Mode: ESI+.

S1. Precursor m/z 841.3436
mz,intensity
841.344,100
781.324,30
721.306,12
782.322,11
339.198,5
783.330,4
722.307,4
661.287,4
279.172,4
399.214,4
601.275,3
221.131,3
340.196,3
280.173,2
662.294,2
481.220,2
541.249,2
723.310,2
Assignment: Neutral losses: C2H4O2 to 781.324, C6H12O6 to 661.287. Retention 5.7 min.

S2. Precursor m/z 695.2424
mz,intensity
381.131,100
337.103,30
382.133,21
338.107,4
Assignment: Ranked ion formulas (unconfirmed): C29H43O19+ 0.22. Retention 5.8 min.

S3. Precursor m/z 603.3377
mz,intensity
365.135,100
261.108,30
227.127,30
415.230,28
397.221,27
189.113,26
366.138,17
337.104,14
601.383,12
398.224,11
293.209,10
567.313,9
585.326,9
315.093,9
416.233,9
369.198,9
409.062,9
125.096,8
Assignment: The ion is C30H51O12+. This scan alone may not settle the call. Much of the strong signal is not assigned to this ion. Retention 5.9 min.

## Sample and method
Source: Homo sapiens
MS platform: maXis
Preparation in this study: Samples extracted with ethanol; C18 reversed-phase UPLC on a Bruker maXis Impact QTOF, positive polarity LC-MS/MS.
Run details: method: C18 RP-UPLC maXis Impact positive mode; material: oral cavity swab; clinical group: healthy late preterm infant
